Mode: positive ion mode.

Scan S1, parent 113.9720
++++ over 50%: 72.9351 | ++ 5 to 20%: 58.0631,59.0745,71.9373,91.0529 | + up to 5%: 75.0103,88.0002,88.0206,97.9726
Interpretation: Likely inorganic or metal-containing ion. Estimated probability 0.80. tR 1.8 min.

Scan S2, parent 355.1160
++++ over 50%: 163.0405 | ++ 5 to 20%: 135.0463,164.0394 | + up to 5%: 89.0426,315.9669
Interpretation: Ion formula probably C20H19O6+. A better scan would help confirm this. Estimated probability 0.79. tR 2.1 min.

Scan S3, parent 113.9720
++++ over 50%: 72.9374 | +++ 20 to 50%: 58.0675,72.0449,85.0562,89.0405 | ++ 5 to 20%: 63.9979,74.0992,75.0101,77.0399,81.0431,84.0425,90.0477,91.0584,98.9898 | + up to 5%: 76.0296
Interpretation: Likely inorganic or metal-containing ion. A better scan would help confirm this. Estimated probability 0.78. tR 2.1 min.

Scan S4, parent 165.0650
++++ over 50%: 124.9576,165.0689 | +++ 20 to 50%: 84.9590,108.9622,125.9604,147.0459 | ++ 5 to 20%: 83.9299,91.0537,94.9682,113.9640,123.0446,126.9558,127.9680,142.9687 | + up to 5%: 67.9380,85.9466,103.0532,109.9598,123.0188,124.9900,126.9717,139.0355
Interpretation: Likely inorganic or metal-containing ion. A better scan would help confirm this. Estimated probability 0.73. tR 2.9 min.

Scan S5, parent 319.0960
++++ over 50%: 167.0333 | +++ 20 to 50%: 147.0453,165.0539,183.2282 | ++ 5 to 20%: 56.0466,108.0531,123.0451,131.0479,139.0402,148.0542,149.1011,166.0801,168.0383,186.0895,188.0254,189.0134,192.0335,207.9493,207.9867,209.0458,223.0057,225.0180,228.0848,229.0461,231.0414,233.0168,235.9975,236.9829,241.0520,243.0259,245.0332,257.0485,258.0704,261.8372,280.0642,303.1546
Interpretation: Ion formula probably C20H15O4+. A better scan would help confirm this. Estimated probability 0.71. tR 3.4 min.

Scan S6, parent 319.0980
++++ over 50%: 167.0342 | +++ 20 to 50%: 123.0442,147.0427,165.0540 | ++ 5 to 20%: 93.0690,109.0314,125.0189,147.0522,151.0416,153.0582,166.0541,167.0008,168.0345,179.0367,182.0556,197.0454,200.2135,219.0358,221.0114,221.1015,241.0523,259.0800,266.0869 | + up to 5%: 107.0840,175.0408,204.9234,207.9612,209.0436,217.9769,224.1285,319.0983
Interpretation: Ion formula probably C20H15O4+. A better scan would help confirm this. Estimated probability 0.80. tR 3.6 min.

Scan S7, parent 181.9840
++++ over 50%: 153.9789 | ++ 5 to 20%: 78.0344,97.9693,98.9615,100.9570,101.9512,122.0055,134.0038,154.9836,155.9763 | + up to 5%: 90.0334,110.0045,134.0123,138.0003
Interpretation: Likely inorganic or metal-containing ion. Estimated probability 0.80. tR 4.9 min.

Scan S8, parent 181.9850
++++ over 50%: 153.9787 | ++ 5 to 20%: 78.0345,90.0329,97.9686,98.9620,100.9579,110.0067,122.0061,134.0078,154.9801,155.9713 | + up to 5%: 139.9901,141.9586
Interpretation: Likely inorganic or metal-containing ion. Estimated probability 0.80. tR 5.0 min.

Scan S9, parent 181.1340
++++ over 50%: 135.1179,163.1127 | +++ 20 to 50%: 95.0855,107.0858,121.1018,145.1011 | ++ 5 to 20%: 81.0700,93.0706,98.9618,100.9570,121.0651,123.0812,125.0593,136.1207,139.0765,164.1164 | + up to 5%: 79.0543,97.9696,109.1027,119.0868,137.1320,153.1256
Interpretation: Ion formula probably C10H17N2O+. Another ion of the same compound would help confirm this. tR 5.2 min.

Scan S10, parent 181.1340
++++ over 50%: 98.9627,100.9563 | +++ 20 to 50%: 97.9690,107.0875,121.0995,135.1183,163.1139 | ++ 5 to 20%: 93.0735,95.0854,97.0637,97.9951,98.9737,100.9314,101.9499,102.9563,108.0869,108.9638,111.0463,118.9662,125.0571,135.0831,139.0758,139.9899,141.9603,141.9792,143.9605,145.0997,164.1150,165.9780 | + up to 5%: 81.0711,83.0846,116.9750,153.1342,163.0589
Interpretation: Ion formula probably C10H17N2O+. Another ion of the same compound would help confirm this. Some main peaks are unassigned, so the spectrum may be mixed. tR 5.2 min.

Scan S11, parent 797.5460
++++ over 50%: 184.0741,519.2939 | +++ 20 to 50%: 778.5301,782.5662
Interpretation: Ion formula probably C41H79N2NaO9P+. Another ion of the same compound would help confirm this. tR 7.9 min.

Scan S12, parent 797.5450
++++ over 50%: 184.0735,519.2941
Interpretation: Ion formula probably C41H79N2NaO9P+. Another ion of the same compound would help confirm this. Estimated probability 0.70. tR 7.9 min.

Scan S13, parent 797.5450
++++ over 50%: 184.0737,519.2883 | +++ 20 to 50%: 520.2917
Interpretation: Ion formula probably C41H79N2NaO9P+. Another ion of the same compound would help confirm this. Estimated probability 0.71. tR 8.0 min.

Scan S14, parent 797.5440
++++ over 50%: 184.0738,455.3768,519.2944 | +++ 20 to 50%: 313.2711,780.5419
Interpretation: Ion formula probably C41H79N2NaO9P+. Another ion of the same compound would help confirm this. Estimated probability 0.77. tR 8.1 min.

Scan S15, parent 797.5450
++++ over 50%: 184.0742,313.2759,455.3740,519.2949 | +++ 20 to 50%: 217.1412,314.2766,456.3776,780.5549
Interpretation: Ion formula probably C41H79N2NaO9P+. Another ion of the same compound would help confirm this. Estimated probability 0.72. tR 8.1 min.

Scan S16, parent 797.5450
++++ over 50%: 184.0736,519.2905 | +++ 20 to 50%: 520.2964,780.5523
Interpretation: Ion formula probably C41H79N2NaO9P+. Another ion of the same compound would help confirm this. Estimated probability 0.70. tR 8.1 min.

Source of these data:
Sample origin: Camellia sinensis
This injection: material: green tea
Project: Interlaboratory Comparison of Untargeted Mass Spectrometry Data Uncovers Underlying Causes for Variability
Keywords: natural products, green tea, comparison
